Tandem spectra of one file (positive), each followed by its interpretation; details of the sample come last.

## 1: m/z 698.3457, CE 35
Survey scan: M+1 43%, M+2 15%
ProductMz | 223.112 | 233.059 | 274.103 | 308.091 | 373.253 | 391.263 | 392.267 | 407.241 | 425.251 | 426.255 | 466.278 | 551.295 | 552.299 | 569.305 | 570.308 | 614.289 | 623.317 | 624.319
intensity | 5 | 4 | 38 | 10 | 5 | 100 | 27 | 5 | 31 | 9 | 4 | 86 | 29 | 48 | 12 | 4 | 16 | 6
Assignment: Neutral losses: C5H7NO3 to 569.305. RT 75.3 min.

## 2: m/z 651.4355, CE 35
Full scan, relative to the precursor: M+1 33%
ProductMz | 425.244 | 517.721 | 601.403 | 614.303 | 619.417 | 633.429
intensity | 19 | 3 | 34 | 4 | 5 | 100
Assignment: Ranked ion formulas (unconfirmed): C37H64O7P+ (score 0.19, explains 56%). RT 73.7 min.

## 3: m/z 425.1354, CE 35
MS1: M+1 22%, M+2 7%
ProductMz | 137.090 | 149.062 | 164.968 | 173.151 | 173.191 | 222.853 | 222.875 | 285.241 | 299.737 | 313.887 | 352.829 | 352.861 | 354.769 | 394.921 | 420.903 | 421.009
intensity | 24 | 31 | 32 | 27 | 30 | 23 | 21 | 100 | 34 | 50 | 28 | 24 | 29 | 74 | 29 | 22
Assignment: Composition C22H26KO6+; not identified further. Another ion of the same compound would help confirm this. Much of the strong signal is not assigned to this ion. RT 72.3 min.

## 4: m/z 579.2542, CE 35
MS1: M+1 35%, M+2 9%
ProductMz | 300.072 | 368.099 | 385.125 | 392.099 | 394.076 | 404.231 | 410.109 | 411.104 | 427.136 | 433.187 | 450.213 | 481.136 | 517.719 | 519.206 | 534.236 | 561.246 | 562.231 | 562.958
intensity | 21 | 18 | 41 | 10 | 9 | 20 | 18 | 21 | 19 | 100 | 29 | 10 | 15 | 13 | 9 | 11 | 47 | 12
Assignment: Ranked ion formulas (unconfirmed): C28H39N2O11+ (score 0.76, explains 74%). Assuming C28H39N2O11+: main product ions: 562.231 C28H36NO11+, 561.246 C28H37N2O10+, 450.213 C23H32NO8+, 433.187 C23H29O8+, 427.136 C18H23N2O10+, 411.104 C17H19N2O10+, 410.109 C18H20NO10+, 394.076 C17H16NO10+, 392.099 C18H18NO9+, 385.125 C16H21N2O9+, 368.099 C16H18NO9+, 300.072 C12H14NO8+. Neutral losses: H2O to 561.246, C5H7NO3 to 450.213. RT 72.0 min.

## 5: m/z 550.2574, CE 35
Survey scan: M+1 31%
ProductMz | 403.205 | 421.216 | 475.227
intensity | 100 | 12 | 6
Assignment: Ranked ion formulas (unconfirmed): C35H36NO5+ (score 0.33, explains 88%); C27H40N3O7S+ (score 0.24, explains 94%). Neutral losses: C5H7NO3 to 421.216. RT 73.9 min.

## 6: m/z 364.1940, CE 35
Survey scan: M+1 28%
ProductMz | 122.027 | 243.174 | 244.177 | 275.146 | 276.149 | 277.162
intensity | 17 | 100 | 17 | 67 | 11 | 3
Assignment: Ranked ion formulas (unconfirmed): C20H30NO3S+ (score 0.76, explains 75%). If right, neutral C20H29NO3S, [M+H]+. Assuming C20H30NO3S+: peaks explained: 275.146 C17H23OS+, 243.174 C17H23O+, 122.027 C3H8NO2S+. RT 74.0 min.

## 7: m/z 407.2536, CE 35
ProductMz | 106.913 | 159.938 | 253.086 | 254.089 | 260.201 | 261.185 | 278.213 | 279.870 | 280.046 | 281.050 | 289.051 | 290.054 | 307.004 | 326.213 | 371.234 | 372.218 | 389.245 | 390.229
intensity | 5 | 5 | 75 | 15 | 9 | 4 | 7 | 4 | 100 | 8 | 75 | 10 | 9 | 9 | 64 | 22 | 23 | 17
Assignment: Neutral losses: H2O + NH3 to 372.218, 2 H2O to 371.234. RT 73.0 min.

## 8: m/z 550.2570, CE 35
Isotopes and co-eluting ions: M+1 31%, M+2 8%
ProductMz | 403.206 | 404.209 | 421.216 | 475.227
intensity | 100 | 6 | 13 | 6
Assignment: Ranked ion formulas (unconfirmed): C27H40N3O7S+ (score 0.26, explains 100%). Neutral losses: C5H7NO3 to 421.216. RT 71.5 min.

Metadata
Listed for the study as a whole: Petroselinum crispum, blank sample
Mass spectrometer: LTQ-FT (Thermo Fisher Scientific)
This injection: tissue: root; treatment: cultivation shelf grown; cultivar: Paramount; organism: Petroselinum crispum
Project: LC-MS analysis of parsley
